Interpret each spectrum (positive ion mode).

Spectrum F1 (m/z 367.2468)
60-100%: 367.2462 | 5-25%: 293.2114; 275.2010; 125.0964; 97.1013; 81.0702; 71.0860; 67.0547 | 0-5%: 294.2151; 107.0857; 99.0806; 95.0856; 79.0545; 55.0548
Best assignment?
By mass alone: 125.0964 C8H13O+, 107.0857 C8H11+, 99.0806 C6H11O+, 97.1013 C7H13+, 95.0856 C7H11+, 81.0702 C6H9+, 79.0545 C6H7+, 71.0860 C5H11+, 67.0547 C5H7+, 55.0548 C4H7+. No confident formula. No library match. It comes off at 4.6 min.

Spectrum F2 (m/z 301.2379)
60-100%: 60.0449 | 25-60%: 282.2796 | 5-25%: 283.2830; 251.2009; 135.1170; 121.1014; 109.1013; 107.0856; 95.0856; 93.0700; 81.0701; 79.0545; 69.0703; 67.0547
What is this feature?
Likely formula C17H32O4 ([M+H]+, ion C17H33O4+). Some main peaks are unassigned, so the spectrum may be mixed. It comes off at 4.6 min.

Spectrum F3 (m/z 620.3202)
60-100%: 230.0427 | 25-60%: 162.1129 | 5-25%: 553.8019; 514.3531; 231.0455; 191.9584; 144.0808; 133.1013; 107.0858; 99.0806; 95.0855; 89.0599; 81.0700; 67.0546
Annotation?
By mass alone: 162.1129 C7H16NO3+, 144.0808 C10H10N+, 133.1013 C10H13+, 107.0858 C8H11+, 99.0806 C6H11O+, 95.0855 C7H11+, 89.0599 C4H9O2+, 81.0700 C6H9+, 67.0546 C5H7+. Tentative formulas, best first: C31H51KNO9+, score 0.09. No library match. It comes off at 4.6 min.

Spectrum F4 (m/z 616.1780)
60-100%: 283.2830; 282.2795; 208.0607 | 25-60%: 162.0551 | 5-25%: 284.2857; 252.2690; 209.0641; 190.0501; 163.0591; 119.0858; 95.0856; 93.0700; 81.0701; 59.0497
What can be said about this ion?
By mass alone: 119.0858 C9H11+, 95.0856 C7H11+, 93.0700 C7H9+, 81.0701 C6H9+, 59.0497 C3H7O+. No confident formula. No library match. It comes off at 4.7 min.

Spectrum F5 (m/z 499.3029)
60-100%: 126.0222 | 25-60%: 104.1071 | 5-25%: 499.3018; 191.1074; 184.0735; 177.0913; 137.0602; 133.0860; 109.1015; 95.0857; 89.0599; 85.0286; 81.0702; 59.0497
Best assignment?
Ion formula probably C28H44NaO6+. This spectrum alone may not be enough to confirm it. It comes off at 4.7 min.

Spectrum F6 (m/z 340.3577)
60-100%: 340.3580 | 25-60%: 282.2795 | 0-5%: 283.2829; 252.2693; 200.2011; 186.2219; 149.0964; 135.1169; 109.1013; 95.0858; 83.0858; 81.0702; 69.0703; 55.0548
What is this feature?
Ion formula probably C22H46NO+. It comes off at 4.7 min.
Fragment ions: 340.3580 precursor | 282.2795 C18H36NO+ | 252.2693 C17H34N+ | 200.2011 C12H26NO+ | 186.2219 C12H28N+ | 135.1169 C10H15+ | 109.1013 C8H13+ | 95.0858 C7H11+ | 83.0858 C6H11+ | 81.0702 C6H9+ | 69.0703 C5H9+ | 55.0548 C4H7+
Structure candidates for C22H46NO [M]+, most likely first: CCCCCCCCCC[N+](C)(C)CCCCCCCCC(C)=O (in silico), p=0.12 | other, p=0.88

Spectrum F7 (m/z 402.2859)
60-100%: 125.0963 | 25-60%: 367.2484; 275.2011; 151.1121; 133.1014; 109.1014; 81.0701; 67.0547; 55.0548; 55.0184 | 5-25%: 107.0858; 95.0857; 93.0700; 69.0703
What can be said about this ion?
A weak lead: MG 18:3;O2, C21H36O6, [M+NH4]+. It comes off at 4.8 min.
Fragment ions: 367.2484 C21H35O5+ | 275.2011 C18H27O2+ | 151.1121 C10H15O+ | 133.1014 C10H13+ | 125.0963 C8H13O+ | 109.1014 C8H13+ | 107.0858 C8H11+ | 95.0857 C7H11+ | 93.0700 C7H9+ | 81.0701 C6H9+ | 69.0703 C5H9+ | 67.0547 C5H7+ | 55.0548 C4H7+ | 55.0184 C3H3O+

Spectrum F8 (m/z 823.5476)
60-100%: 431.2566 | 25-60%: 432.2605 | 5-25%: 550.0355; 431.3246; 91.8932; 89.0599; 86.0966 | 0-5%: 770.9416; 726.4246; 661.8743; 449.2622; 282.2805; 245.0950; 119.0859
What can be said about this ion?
By mass alone: 89.0599 C4H9O2+, 86.0966 C5H12N+. No confident formula. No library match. It comes off at 4.8 min.

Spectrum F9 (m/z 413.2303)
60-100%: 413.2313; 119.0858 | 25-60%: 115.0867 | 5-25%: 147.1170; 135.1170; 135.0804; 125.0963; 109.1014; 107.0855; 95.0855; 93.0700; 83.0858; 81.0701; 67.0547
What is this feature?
By mass alone: 147.1170 C11H15+, 135.1170 C10H15+, 135.0804 C9H11O+, 125.0963 C8H13O+, 119.0858 C9H11+, 115.0867 C5H11N2O+, 109.1014 C8H13+, 107.0855 C8H11+, 95.0855 C7H11+, 93.0700 C7H9+, 83.0858 C6H11+, 81.0701 C6H9+, 67.0547 C5H7+. Tentative formulas, best first: C21H29N6O3+, score 0.46. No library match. It comes off at 4.8 min.

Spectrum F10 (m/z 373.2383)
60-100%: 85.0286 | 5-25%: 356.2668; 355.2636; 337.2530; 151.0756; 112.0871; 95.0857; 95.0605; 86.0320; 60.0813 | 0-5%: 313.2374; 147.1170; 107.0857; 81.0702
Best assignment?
By mass alone: 151.0756 C9H11O2+, 112.0871 C5H10N3+, 95.0857 C7H11+, 95.0605 C5H7N2+, 85.0286 C4H5O2+, 60.0813 C3H10N+. No confident formula. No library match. It comes off at 4.8 min.

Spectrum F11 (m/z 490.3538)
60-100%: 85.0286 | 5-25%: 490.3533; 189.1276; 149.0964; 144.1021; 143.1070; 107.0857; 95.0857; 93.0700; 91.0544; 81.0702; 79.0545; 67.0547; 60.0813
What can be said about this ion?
A weak lead: CAR 22:5;O, C29H47NO5, [M+H]+. It comes off at 4.8 min.
Fragment ions: 490.3533 precursor | 189.1276 C13H17O+ | 149.0964 C10H13O+ | 144.1021 C7H14NO2+ | 143.1070 C8H15O2+ | 107.0857 C8H11+ | 95.0857 C7H11+ | 93.0700 C7H9+ | 91.0544 C7H7+ | 85.0286 C4H5O2+ | 81.0702 C6H9+ | 79.0545 C6H7+ | 67.0547 C5H7+ | 60.0813 C3H10N+

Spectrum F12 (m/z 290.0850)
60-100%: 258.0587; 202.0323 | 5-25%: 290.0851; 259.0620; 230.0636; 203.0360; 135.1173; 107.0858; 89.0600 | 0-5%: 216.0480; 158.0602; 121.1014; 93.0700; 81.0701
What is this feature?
Likely formula C15H15NO3S ([M+H]+, ion C15H16NO3S+). It comes off at 4.8 min.
Fragment ions: 290.0851 precursor | 258.0587 C14H12NO2S+ | 230.0636 C13H12NOS+ | 216.0480 C12H10NOS+ | 202.0323 C11H8NOS+ | 158.0602 C10H8NO+ | 107.0858 C8H11+ | 93.0700 C7H9+ | 81.0701 C6H9+

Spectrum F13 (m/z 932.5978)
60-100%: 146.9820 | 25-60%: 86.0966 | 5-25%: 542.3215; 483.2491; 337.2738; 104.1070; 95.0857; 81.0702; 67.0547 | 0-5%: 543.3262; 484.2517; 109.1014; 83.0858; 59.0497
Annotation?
By mass alone: 104.1070 C5H14NO+, 95.0857 C7H11+, 86.0966 C5H12N+, 81.0702 C6H9+, 67.0547 C5H7+. No confident formula. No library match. It comes off at 4.8 min.

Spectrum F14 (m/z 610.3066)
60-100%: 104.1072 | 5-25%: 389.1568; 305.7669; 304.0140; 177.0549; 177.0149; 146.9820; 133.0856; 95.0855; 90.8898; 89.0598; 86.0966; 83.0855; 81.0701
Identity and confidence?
By mass alone: 104.1072 C5H14NO+, 95.0855 C7H11+, 89.0598 C4H9O2+, 86.0966 C5H12N+, 83.0855 C6H11+, 81.0701 C6H9+. No confident formula. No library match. It comes off at 5.0 min.

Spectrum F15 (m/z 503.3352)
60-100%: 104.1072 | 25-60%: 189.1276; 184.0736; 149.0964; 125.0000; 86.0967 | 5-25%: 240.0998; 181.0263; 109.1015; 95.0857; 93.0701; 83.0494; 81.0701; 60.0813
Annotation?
By mass alone: 149.0964 C10H13O+, 109.1015 C8H13+, 104.1072 C5H14NO+, 95.0857 C7H11+, 93.0701 C7H9+, 86.0967 C5H12N+, 83.0494 C5H7O+, 81.0701 C6H9+, 60.0813 C3H10N+. No confident formula. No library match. It comes off at 5.0 min.

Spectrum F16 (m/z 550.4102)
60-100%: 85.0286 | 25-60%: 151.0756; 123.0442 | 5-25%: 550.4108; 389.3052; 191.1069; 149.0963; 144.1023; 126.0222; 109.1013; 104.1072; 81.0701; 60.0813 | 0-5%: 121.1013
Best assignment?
Likely formula C32H55NO6 ([M+H]+, ion C32H56NO6+). This scan alone may not settle the call. It comes off at 5.1 min.
Fragment ions: 550.4108 precursor | 389.3052 C25H41O3+ | 191.1069 C12H15O2+ | 151.0756 C9H11O2+ | 149.0963 C10H13O+ | 144.1023 C7H14NO2+ | 123.0442 C7H7O2+ | 109.1013 C8H13+ | 104.1072 C5H14NO+ | 85.0286 C4H5O2+ | 81.0701 C6H9+ | 60.0813 C3H10N+
Structure candidates for C32H55NO6 [M+H]+, most likely first: C[N+](C)(C)CC(CC(=O)[O-])OC(=O)CCCCCCCCCCCCCCCCCCc1cc(O)cc(O)c1 (in silico), p=0.18 | other, p=0.82

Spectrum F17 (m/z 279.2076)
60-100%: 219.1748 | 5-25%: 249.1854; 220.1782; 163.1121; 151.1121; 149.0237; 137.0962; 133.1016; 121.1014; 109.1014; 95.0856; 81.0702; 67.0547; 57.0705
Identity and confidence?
Likely formula C16H26N2O2 ([M+H]+, ion C16H27N2O2+). It comes off at 5.1 min.
Fragment ions: 219.1748 C15H23O+ | 163.1121 C11H15O+ | 151.1121 C10H15O+ | 137.0962 C9H13O+ | 133.1016 C10H13+ | 109.1014 C8H13+ | 95.0856 C7H11+ | 81.0702 C6H9+ | 67.0547 C5H7+ | 57.0705 C4H9+
Structure candidates for C16H26N2O2 [M+H]+, most likely first: (3,5-ditert-butyl-4-hydroxyphenyl)methylurea, CC(C)(C)c1cc(CNC(N)=O)cc(C(C)(C)C)c1O, p=0.22 | CN(Cc1cc(C(C)(C)C)c(O)c(C(C)(C)C)c1)N=O (in silico), p=0.03 | other, p=0.75

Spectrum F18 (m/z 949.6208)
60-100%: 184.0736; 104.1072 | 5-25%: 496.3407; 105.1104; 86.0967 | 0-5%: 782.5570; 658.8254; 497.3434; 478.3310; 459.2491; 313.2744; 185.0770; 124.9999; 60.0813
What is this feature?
By mass alone: 104.1072 C5H14NO+, 86.0967 C5H12N+. No confident formula. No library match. It comes off at 5.1 min.

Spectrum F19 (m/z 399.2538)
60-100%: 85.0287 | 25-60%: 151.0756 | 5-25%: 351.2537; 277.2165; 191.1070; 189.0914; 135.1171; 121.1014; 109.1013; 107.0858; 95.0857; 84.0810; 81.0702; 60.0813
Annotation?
By mass alone: 151.0756 C9H11O2+, 135.1171 C10H15+, 109.1013 C8H13+, 107.0858 C8H11+, 95.0857 C7H11+, 85.0287 C4H5O2+, 84.0810 C5H10N+, 81.0702 C6H9+, 60.0813 C3H10N+. No confident formula. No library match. It comes off at 5.1 min.

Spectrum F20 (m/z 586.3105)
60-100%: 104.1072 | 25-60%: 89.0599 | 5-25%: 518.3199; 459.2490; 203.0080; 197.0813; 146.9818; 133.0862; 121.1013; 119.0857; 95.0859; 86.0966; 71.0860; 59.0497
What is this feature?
By mass alone: 133.0862 C6H13O3+, 119.0857 C9H11+, 104.1072 C5H14NO+, 95.0859 C7H11+, 89.0599 C4H9O2+, 86.0966 C5H12N+, 71.0860 C5H11+, 59.0497 C3H7O+. No confident formula. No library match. It comes off at 5.1 min.

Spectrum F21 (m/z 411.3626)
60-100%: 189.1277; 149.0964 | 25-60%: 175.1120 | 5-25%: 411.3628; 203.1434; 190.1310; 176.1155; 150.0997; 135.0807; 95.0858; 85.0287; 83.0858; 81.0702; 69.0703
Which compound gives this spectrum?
Tentatively CC(C)=CCCC(C)CCCC(C)=CCCC1(C)CCc2cc(C)c(C)c(C)c2O1 or a related isomer (C29H46O, [M+H]+). It comes off at 5.2 min.
Fragment ions: 411.3628 precursor | 203.1434 C14H19O+ | 189.1277 C13H17O+ | 175.1120 C12H15O+ | 149.0964 C10H13O+ | 135.0807 C9H11O+ | 95.0858 C7H11+ | 83.0858 C6H11+ | 81.0702 C6H9+ | 69.0703 C5H9+
Structure candidates, most likely first: CC(C)=CCCC(C)CCCC(C)=CCCC1(C)CCc2cc(C)c(C)c(C)c2O1 as [M+H]+, p=0.09 | CC(C)=CCCC(C)CCCC(C)CCCC1(C)CCc2c(C)c(O)c(C)c(C)c2O1 as [M+H-H2O]+, p=0.06 | CC(C)=CCCC(C)CCCC(C)=CCCC1(C)CCc2c(C)cc(C)c(C)c2O1 as [M+H]+ (in silico), p=0.03 | other, p=0.82

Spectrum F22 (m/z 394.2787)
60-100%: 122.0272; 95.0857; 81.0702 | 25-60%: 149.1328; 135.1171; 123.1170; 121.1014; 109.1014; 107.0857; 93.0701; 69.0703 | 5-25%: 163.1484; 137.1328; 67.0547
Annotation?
[M+H]+ of C23H39NO2S; best candidate, uncertain: S-geranylgeranyl-cysteine, CC(C)=CCCC(C)=CCCC(C)=CCCC(C)=CCSCC(N)C(=O)O. Likely class: Prenol lipids. It comes off at 5.2 min.
Fragment ions: 163.1484 C12H19+ | 149.1328 C11H17+ | 137.1328 C10H17+ | 135.1171 C10H15+ | 123.1170 C9H15+ | 122.0272 C3H8NO2S+ | 109.1014 C8H13+ | 107.0857 C8H11+ | 95.0857 C7H11+ | 93.0701 C7H9+ | 81.0702 C6H9+ | 69.0703 C5H9+ | 67.0547 C5H7+
Structure candidates for C23H39NO2S [M+H]+, most likely first: S-geranylgeranyl-cysteine, CC(C)=CCCC(C)=CCCC(C)=CCCC(C)=CCSCC(N)C(=O)O, p=0.59 | CC(C)=CCCC(C)=CCC(C=C(C)CCC=C(C)C)SCC(N)C(=O)O, p=0.06 | CC(C)=CCCC(C)=CCCC(C)=CCCC(C)=CCNC(CS)C(=O)O, p=0.05 | CC(C)=CCCC(C)=CCCC(C)=CCCC(C)=CCOC(=O)C(N)CS, p=0.03 | other, p=0.27

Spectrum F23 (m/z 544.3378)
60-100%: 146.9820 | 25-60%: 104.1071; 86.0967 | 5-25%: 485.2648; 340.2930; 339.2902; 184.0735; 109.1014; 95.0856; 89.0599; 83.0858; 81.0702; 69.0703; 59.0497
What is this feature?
Probably LPC 18:1, C26H52NO7P, as [M+Na]+. It comes off at 5.2 min.
Fragment ions: 485.2648 C23H43NaO7P+ | 339.2902 C21H39O3+ | 146.9820 C2H5NaO4P+ | 109.1014 C8H13+ | 104.1071 C5H14NO+ | 95.0856 C7H11+ | 86.0967 C5H12N+ | 83.0858 C6H11+ | 81.0702 C6H9+ | 69.0703 C5H9+ | 59.0497 C3H7O+

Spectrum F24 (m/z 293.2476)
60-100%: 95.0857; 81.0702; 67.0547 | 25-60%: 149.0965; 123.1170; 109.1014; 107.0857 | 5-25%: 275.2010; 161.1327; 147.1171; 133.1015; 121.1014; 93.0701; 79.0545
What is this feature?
A weak lead: FA 18:3 methyl ester, C19H32O2, [M+H]+. It comes off at 5.2 min.
Fragment ions: 161.1327 C12H17+ | 149.0965 C10H13O+ | 147.1171 C11H15+ | 133.1015 C10H13+ | 123.1170 C9H15+ | 109.1014 C8H13+ | 107.0857 C8H11+ | 95.0857 C7H11+ | 93.0701 C7H9+ | 81.0702 C6H9+ | 79.0545 C6H7+ | 67.0547 C5H7+

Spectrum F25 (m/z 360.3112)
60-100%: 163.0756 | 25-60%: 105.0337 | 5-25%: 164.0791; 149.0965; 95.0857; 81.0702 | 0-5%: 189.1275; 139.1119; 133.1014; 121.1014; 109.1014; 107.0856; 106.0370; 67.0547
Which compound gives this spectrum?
Composition C20H42NO4+; not identified further. Another ion of the same compound would help confirm this. It comes off at 5.2 min.

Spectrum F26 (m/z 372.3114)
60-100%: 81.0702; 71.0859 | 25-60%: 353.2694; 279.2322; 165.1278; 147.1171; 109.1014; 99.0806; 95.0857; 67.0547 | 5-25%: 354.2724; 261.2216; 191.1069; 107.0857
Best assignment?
A weak lead: FA 18:2;O ester of propylene glycol, C21H38O4, [M+NH4]+. It comes off at 5.2 min.
Fragment ions: 279.2322 C18H31O2+ | 261.2216 C18H29O+ | 191.1069 C12H15O2+ | 165.1278 C11H17O+ | 147.1171 C11H15+ | 109.1014 C8H13+ | 107.0857 C8H11+ | 99.0806 C6H11O+ | 95.0857 C7H11+ | 81.0702 C6H9+ | 71.0859 C5H11+ | 67.0547 C5H7+

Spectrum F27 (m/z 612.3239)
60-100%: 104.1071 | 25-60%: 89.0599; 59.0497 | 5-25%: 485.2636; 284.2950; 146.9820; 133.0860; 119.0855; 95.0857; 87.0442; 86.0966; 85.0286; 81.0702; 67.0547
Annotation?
Tentative formulas, best first: C27H50NO14+, score 0.88. If C27H50NO14+: main product ions: 284.2950 C18H38NO+, 133.0860 C6H13O3+, 119.0855 C9H11+, 95.0857 C7H11+, 89.0599 C4H9O2+, 87.0442 C4H7O2+, 85.0286 C4H5O2+, 81.0702 C6H9+, 67.0547 C5H7+, 59.0497 C3H7O+. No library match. It comes off at 5.3 min.

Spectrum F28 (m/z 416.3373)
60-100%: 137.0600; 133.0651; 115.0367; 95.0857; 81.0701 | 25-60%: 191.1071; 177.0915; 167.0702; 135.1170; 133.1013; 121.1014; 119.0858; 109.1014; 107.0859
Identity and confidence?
Ion formula probably C23H46NO5+. Another ion of the same compound would help confirm this. It comes off at 5.3 min.
Fragment ions: 191.1071 C12H15O2+ | 177.0915 C11H13O2+ | 167.0702 C9H11O3+ | 137.0600 C8H9O2+ | 135.1170 C10H15+ | 133.1013 C10H13+ | 133.0651 C9H9O+ | 119.0858 C9H11+ | 109.1014 C8H13+ | 107.0859 C8H11+ | 95.0857 C7H11+ | 81.0701 C6H9+

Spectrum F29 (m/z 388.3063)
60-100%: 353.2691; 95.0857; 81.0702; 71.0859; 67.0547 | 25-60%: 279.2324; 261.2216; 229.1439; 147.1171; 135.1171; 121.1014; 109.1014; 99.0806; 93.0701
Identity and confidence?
Likely formula C21H38O5 ([M+NH4]+, ion C21H42NO5+). It comes off at 5.3 min.
Fragment ions: 353.2691 C21H37O4+ | 279.2324 C18H31O2+ | 261.2216 C18H29O+ | 229.1439 C12H21O4+ | 147.1171 C11H15+ | 135.1171 C10H15+ | 109.1014 C8H13+ | 99.0806 C6H11O+ | 95.0857 C7H11+ | 93.0701 C7H9+ | 81.0702 C6H9+ | 71.0859 C5H11+ | 67.0547 C5H7+

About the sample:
Sample origin: Mus musculus
Mass spectrometer: Q Exactive
Preparation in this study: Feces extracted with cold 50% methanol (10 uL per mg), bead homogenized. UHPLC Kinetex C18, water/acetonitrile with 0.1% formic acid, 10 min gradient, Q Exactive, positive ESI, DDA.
Method: C18 positive mode DDA Q Exactive
Material: feces
Study: Maternal Infant Mouse Antibiotics
Tags: antibiotics, milk
